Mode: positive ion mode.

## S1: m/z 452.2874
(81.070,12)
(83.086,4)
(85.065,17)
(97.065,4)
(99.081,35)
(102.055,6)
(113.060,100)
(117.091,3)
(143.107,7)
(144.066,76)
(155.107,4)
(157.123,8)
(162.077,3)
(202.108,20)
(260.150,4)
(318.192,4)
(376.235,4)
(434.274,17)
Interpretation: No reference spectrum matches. Candidate ion formulas, none certain: C21H42NO9+ (score 0.69, explains 100%). If C21H42NO9+: main product ions: 434.274 C21H40NO8+, 376.235 C18H34NO7+, 318.192 C15H28NO6+, 260.150 C12H22NO5+, 202.108 C9H16NO4+, 157.123 C9H17O2+, 155.107 C9H15O2+, 144.066 C6H10NO3+, 143.107 C8H15O2+, 113.060 C6H9O2+, 102.055 C4H8NO2+, 99.081 C6H11O+, 97.065 C6H9O+, 85.065 C5H9O+, 81.070 C6H9+. RT = 212 s

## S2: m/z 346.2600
(79.055,21) = C6H7+
(81.070,24) = C6H9+
(83.049,20) = C5H7O+
(85.065,26) = C5H9O+
(93.070,22) = C7H9+
(95.086,31) = C7H11+
(97.065,23) = C6H9O+
(97.101,37) = C7H13+
(99.044,27) = C5H7O2+
(105.070,19) = C8H9+
(107.086,100) = C8H11+
(109.065,21) = C7H9O+
(115.076,27) = C6H11O2+
(123.081,25) = C8H11O+
(125.060,31) = C7H9O2+
(125.096,97) = C8H13O+
(130.123,33) = C7H16NO+
(143.107,61) = C8H15O2+
Interpretation: Best ion formula, uncertain: C18H36NO5+. (p = 0.58). RT = 204 s

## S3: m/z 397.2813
(81.070,31) = C6H9+
(83.086,9) = C6H11+
(85.065,49) = C5H9O+
(87.044,10) = C4H7O2+
(89.060,41) = C4H9O2+
(97.065,10) = C6H9O+
(99.081,100) = C6H11O+
(101.060,9) = C5H9O2+
(103.075,12) = C5H11O2+
(113.060,5) = C6H9O2+
(117.091,13) = C6H13O2+
(127.112,7) = C8H15O+
(143.107,20) = C8H15O2+
(147.102,10) = C7H15O3+
(155.107,12) = C9H15O2+
(157.123,21) = C9H17O2+
(175.133,6) = C9H19O3+
(215.165,7) = C12H23O3+
Interpretation: Likely formula C19H40O8 ([M+H]+, ion C19H41O8+). This scan alone may not settle the call. (p = 0.82). RT = 213 s.
Ranked candidates for C19H40O8 [M+H]+: CC(CO)OCC(C)OCC(C)OCC(C)OCC(C)OCCOCCO (in silico) (0.05); COCC(O)COC(C)COC(C)COC(C)COC(C)COC(C)CO (0.05); not listed (0.90)

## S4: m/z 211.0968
(93.070,28) = C7H9+
(95.049,27) = C6H7O+
(95.086,29) = C7H11+
(99.044,100) = C5H7O2+
(105.034,60) = C7H5O+
(105.070,33) = C8H9+
(109.065,41) = C7H9O+
(123.044,40) = C7H7O2+ (C4H8O2 lost)
(133.101,25) = C10H13+ (CH2O4 lost)
(135.081,34) = C9H11O+ (C2H4O3 lost)
(149.060,70) = C9H9O2+ (C2H6O2 lost)
(151.076,27) = C9H11O2+ (C2H4O2 lost)
(153.091,36) = C9H13O2+ (C2H2O2 lost)
(155.034,29) = C7H7O4+ (C4H8 lost)
(179.070,67) = C10H11O3+ (CH4O lost)
(193.086,37) = C11H13O3+ (H2O lost)
(193.122,30)
(211.095,26) = precursor
Interpretation: Composition C11H15O4+; not identified further. Class: Benzene and substituted derivatives. (p = 1.00). RT = 197 s

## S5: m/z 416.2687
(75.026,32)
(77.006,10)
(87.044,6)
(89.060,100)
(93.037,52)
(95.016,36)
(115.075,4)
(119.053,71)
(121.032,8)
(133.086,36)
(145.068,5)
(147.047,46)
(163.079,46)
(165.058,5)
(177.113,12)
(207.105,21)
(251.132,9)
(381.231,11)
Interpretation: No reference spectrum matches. Formula: undetermined. Mass differences fit H2O + NH3 to 381.231. Small ions: 133.086 C6H13O3+, 89.060 C4H9O2+, 87.044 C4H7O2+. RT = 204 s

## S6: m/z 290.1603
(88.972,3)
(93.070,5) = C7H9+
(95.086,3)
(97.065,13) = C6H9O+
(107.086,4)
(111.081,3)
(115.076,100) = C6H11O2+
(133.101,4)
(150.181,3)
(244.137,3)
(249.147,5)
(254.163,3)
(272.171,5)
(272.200,4)
Interpretation: Best ion formula, uncertain: C13H24NO6+. (p = 0.80). RT = 212 s

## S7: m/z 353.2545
(79.055,5) = C6H7+
(81.070,36) = C6H9+
(83.086,10) = C6H11+
(85.065,46) = C5H9O+
(87.044,5) = C4H7O2+
(97.065,9) = C6H9O+
(99.081,100) = C6H11O+
(101.060,7) = C5H9O2+
(103.076,17) = C5H11O2+
(115.076,5) = C6H11O2+
(117.091,13) = C6H13O2+
(129.091,5) = C7H13O2+
(143.107,26) = C8H15O2+
(155.107,9) = C9H15O2+
(157.123,19) = C9H17O2+
(175.133,7) = C9H19O3+
(215.165,5)
(353.254,14) = precursor
Interpretation: Likely formula C17H36O7 ([M+H]+, ion C17H37O7+). This scan alone may not settle the call. (p = 0.80). RT = 209 s.
Ranked candidates for C17H36O7 [M+H]+: CC(O)COC(C)COC(C)COC(C)COC(C)COCCO (in silico) (0.05); CC(CO)OCC(C)OCC(C)OCC(C)OCC(C)OCCO (in silico) (0.05); not listed (0.90)

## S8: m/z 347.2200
(81.070,9) = C6H9+
(88.040,10) = C3H6NO2+
(95.086,7) = C7H11+
(106.050,8) = C3H8NO3+
(118.050,10) = C4H8NO3+
(123.117,8) = C9H15+
(135.117,7) = C10H15+
(137.133,30) = C10H17+
(152.144,7) = C10H18N+
(180.139,100) = C11H18NO+
(242.176,11) = C13H24NO3+
(267.171,3)
(285.181,85) = C14H25N2O4+ (C2H6O2 lost)
(329.209,4)
(347.218,3) = precursor
Interpretation: [M+H]+ of C16H30N2O6; best candidate, uncertain: CC1(C)CC(NC(=O)OCCO)CC(C)(CNC(=O)OCCO)C1. (p = 0.63). RT = 202 s.
Ranked candidates for C16H30N2O6 [M+H]+: CC1(C)CC(NC(=O)OCCO)CC(C)(CNC(=O)OCCO)C1 (0.63); not listed (0.37)

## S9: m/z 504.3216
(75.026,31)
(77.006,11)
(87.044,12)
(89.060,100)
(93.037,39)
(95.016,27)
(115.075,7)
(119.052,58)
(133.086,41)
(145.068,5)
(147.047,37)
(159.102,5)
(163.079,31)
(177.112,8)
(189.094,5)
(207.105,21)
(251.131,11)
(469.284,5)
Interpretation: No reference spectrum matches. Formula: undetermined. Small ions: 133.086 C6H13O3+, 115.075 C6H11O2+, 89.060 C4H9O2+, 87.044 C4H7O2+. RT = 212 s

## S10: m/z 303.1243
(95.086,12) = C7H11+
(97.101,24) = C7H13+
(99.044,47) = C5H7O2+
(105.034,30) = C7H5O+
(107.086,22) = C8H11+
(109.065,14) = C7H9O+
(125.096,26) = C8H13O+
(135.081,14) = C9H11O+
(137.060,44) = C8H9O2+
(151.039,12) = C8H7O3+
(165.070,14) = C13H9+
(183.081,25) = C13H11O+
(197.117,33)
(211.076,30) = C14H11O2+ (C3H8O3 lost)
(215.128,100)
(259.156,19)
(271.096,14) = C16H15O4+ (CH4O lost)
(303.120,30) = precursor
Interpretation: Composition C17H19O5+; not identified further. This scan alone may not settle the call. (p = 0.97). RT = 210 s

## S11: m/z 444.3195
(81.070,17) = C6H9+
(83.086,6) = C6H11+
(85.065,13) = C5H9O+
(87.044,34) = C4H7O2+
(89.060,100) = C4H9O2+
(97.065,7) = C6H9O+
(99.044,15) = C5H7O2+
(99.081,32) = C6H11O+
(103.075,29) = C5H11O2+
(107.086,6) = C8H11+
(113.060,11) = C6H9O2+
(133.086,42) = C6H13O3+
(141.091,6) = C8H13O2+
(143.107,18) = C8H15O2+
(157.123,8) = C9H17O2+
(177.113,9) = C8H17O4+
(327.180,7)
(427.290,8) = C20H43O9+ (NH3 lost)
Interpretation: Best ion formula, uncertain: C20H46NO9+. This scan alone may not settle the call. (p = 0.69). RT = 207 s

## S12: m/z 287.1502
(79.055,5) = C6H7+
(81.070,3)
(83.049,16) = C5H7O+
(85.065,3)
(95.050,2)
(97.065,13) = C6H9O+
(99.044,35) = C5H7O2+
(101.060,14) = C5H9O2+
(111.044,45) = C6H7O2+
(113.060,4) = C6H9O2+
(115.076,26) = C6H11O2+
(127.076,5) = C7H11O2+
(129.055,14) = C6H9O3+
(141.091,73) = C8H13O2+
(155.071,73) = C8H11O3+
(159.102,20) = C8H15O3+
(173.081,100) = C8H13O4+
(287.149,46) = precursor
Interpretation: Best ion formula, uncertain: C14H23O6+. (p = 0.77). RT = 202 s

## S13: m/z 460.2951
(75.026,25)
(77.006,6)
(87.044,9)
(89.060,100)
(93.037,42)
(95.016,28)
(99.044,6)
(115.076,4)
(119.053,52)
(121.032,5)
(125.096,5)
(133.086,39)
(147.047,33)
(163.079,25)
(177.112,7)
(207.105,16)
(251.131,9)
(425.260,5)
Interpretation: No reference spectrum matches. Formula: undetermined. Small ions: 133.086 C6H13O3+, 99.044 C5H7O2+, 89.060 C4H9O2+, 87.044 C4H7O2+. RT = 209 s

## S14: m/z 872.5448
(87.044,29) = C4H7O2+
(89.060,100) = C4H9O2+ (*CCOCCO)
(117.091,2)
(131.070,5) = C6H11O3+
(133.086,42) = C6H13O3+ (*CCOCCOCCO)
(177.112,10) = C8H17O4+ (*CCOCCOCCOCCO)
Interpretation: [M+NH4]+ of C38H78O20, probably OCCOCCOCCOCCOCCOCCOCCOCCOCCOCCOCCOCCOCCOCCOCCOCCOCCOCCOCCO. (p = 0.73). RT = 196 s.
Ranked candidates for C38H78O20 [M+NH4]+: OCCOCCOCCOCCOCCOCCOCCOCCOCCOCCOCCOCCOCCOCCOCCOCCOCCOCCOCCO (0.73); not listed (0.27)

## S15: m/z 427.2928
(81.070,33) = C6H9+
(83.086,11) = C6H11+
(85.065,28) = C5H9O+
(87.044,25) = C4H7O2+
(89.060,100) = C4H9O2+
(97.065,8) = C6H9O+
(99.081,89) = C6H11O+
(101.060,10) = C5H9O2+
(103.076,15) = C5H11O2+
(107.071,8) = C4H11O3+
(127.112,8) = C8H15O+
(133.086,36) = C6H13O3+
(141.091,9) = C8H13O2+
(143.107,21) = C8H15O2+
(147.102,12) = C7H15O3+
(157.123,18) = C9H17O2+
(187.133,7) = C10H19O3+
(427.294,7) = precursor
Interpretation: Best ion formula, uncertain: C20H43O9+. This scan alone may not settle the call. (p = 0.65). RT = 206 s

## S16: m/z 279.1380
(79.055,8) = C6H7+
(81.070,11) = C6H9+
(103.054,10) = C8H7+
(107.049,25) = C7H7O+
(109.065,8) = C7H9O+
(117.070,12) = C9H9+
(131.049,44) = C9H7O+
(132.057,37) = C9H8O+•
(133.065,10) = C9H9O+
(135.081,12) = C9H11O+
(199.076,23) = C13H11O2+ (C6H8 lost)
(211.076,49) = C14H11O2+ (C5H8 lost)
(223.076,17) = C15H11O2+ (C4H8 lost)
(225.091,41) = C15H13O2+ (C4H6 lost)
(237.091,65) = C16H13O2+ (C3H6 lost)
(251.107,11) = C17H15O2+ (C2H4 lost)
(261.127,11) = C19H17O+ (H2O lost)
(279.137,100) = precursor
Interpretation: Likely formula C19H18O2 ([M+H]+, ion C19H19O2+). (p = 0.81). RT = 200 s.
Ranked candidates: Oc1ccc2cc1Oc1ccc(cc1)CCC=CC=CC2 as [M+H]+ (0.26); Oc1ccc2cc1Oc1ccc(cc1)CCC=CC(O)CC2 as [M+H-H2O]+ (0.04); not listed (0.70)

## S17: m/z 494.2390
(81.070,5) = C6H9+
(85.029,8) = C4H5O2+
(99.081,20) = C6H11O+
(144.066,4)
(186.076,6) = C8H12NO4+
(197.060,7) = C13H9O2+
(199.076,11) = C13H11O2+
(211.076,20) = C14H11O2+
(213.091,9) = C14H13O2+
(219.081,5) = C16H11O+
(223.076,31) = C15H11O2+
(225.092,10) = C15H13O2+
(237.092,47) = C16H13O2+
(250.099,4)
(251.107,21) = C17H15O2+
(261.128,20) = C19H17O+
(279.138,100)
(297.149,96) = C19H21O3+
Interpretation: Composition C25H36NO9+; not identified further. (p = 1.00). RT = 199 s

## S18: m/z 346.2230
(79.055,15) = C6H7+
(81.070,21) = C6H9+
(83.086,20) = C6H11+
(85.065,29) = C5H9O+
(93.070,19) = C7H9+
(95.086,39) = C7H11+
(97.101,34) = C7H13+
(99.044,26) = C5H7O2+
(105.070,15) = C8H9+
(107.086,95) = C8H11+
(109.065,14) = C7H9O+
(123.080,17) = C8H11O+
(125.060,35) = C7H9O2+
(125.096,100) = C8H13O+
(127.076,21) = C7H11O2+
(130.123,49)
(143.107,52) = C8H15O2+
(314.110,20)
Interpretation: Composition C17H32NO6+; not identified further. This scan alone may not settle the call. (p = 0.91). RT = 205 s

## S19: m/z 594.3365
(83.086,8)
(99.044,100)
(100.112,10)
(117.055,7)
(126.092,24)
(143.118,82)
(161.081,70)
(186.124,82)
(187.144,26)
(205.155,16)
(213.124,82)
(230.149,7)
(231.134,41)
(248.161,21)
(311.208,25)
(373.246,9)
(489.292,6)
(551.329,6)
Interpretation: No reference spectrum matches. Formula: undetermined. Small ions: 161.081 C7H13O4+, 143.118 C7H15N2O+, 126.092 C7H12NO+, 117.055 C5H9O3+, 100.112 C6H14N+, 99.044 C5H7O2+, 83.086 C6H11+. RT = 206 s

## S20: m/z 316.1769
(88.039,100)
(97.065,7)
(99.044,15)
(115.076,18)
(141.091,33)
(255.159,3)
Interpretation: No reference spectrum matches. Candidate ion formulas, none certain: C15H26NO6+ (score 0.46, explains 100%). Small ions: 141.091 C8H13O2+, 115.076 C6H11O2+, 99.044 C5H7O2+, 97.065 C6H9O+, 88.039 C3H6NO2+. RT = 214 s

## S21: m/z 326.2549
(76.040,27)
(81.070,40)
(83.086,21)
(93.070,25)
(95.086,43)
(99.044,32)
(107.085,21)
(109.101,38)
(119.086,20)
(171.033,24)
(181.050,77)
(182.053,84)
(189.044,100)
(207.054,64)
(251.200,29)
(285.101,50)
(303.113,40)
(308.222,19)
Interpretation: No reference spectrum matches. Formula: undetermined. Small ions: 119.086 C9H11+, 109.101 C8H13+, 107.085 C8H11+, 99.044 C5H7O2+, 95.086 C7H11+, 93.070 C7H9+, 83.086 C6H11+, 81.070 C6H9+, 76.040 C2H6NO2+. RT = 197 s

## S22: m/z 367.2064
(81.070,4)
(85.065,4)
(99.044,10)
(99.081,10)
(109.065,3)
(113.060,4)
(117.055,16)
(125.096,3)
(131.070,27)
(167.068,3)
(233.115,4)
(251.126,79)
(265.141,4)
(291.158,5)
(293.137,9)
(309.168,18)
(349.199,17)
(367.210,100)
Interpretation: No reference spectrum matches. Formula: undetermined. Small ions: 131.070 C6H11O3+, 117.055 C5H9O3+, 113.060 C6H9O2+, 99.081 C6H11O+, 99.044 C5H7O2+, 81.070 C6H9+. RT = 201 s

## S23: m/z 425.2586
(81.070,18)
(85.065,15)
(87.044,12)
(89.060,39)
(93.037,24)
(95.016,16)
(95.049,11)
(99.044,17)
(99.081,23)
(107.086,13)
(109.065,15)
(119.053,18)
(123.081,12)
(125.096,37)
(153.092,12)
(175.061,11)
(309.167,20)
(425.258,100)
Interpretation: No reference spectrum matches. Formula: undetermined. Small ions: 153.092 C9H13O2+, 125.096 C8H13O+, 123.081 C8H11O+, 109.065 C7H9O+, 107.086 C8H11+, 99.081 C6H11O+, 99.044 C5H7O2+, 95.049 C6H7O+, 89.060 C4H9O2+, 87.044 C4H7O2+, 85.065 C5H9O+, 81.070 C6H9+. RT = 208 s

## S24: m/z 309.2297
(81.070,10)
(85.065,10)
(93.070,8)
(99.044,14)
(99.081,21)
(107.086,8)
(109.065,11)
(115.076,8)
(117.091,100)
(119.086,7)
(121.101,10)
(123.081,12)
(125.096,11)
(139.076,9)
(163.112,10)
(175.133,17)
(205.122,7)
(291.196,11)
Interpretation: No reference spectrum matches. Formula: undetermined. Small ions: 121.101 C9H13+, 119.086 C9H11+, 117.091 C6H13O2+, 109.065 C7H9O+, 107.086 C8H11+, 99.081 C6H11O+, 99.044 C5H7O2+, 93.070 C7H9+, 85.065 C5H9O+, 81.070 C6H9+. RT = 197 s

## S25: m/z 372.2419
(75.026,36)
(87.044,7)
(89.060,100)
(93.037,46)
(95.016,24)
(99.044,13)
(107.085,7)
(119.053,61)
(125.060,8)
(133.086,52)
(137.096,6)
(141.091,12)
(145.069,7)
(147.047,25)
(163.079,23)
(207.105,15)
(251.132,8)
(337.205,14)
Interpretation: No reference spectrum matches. Formula: undetermined. Mass differences fit H2O + NH3 to 337.205. Small ions: 141.091 C8H13O2+, 137.096 C9H13O+, 133.086 C6H13O3+, 125.060 C7H9O2+, 107.085 C8H11+, 99.044 C5H7O2+, 89.060 C4H9O2+, 87.044 C4H7O2+. RT = 199 s

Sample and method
Source given for the study: Homo sapiens
Mass spectrometer: Q Exactive
Preparation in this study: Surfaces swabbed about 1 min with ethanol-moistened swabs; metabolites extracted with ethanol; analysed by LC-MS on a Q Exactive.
Sample: setting: house; extract: ethanol; material: surface swab
Data set: Homechem LCMS data
Keywords: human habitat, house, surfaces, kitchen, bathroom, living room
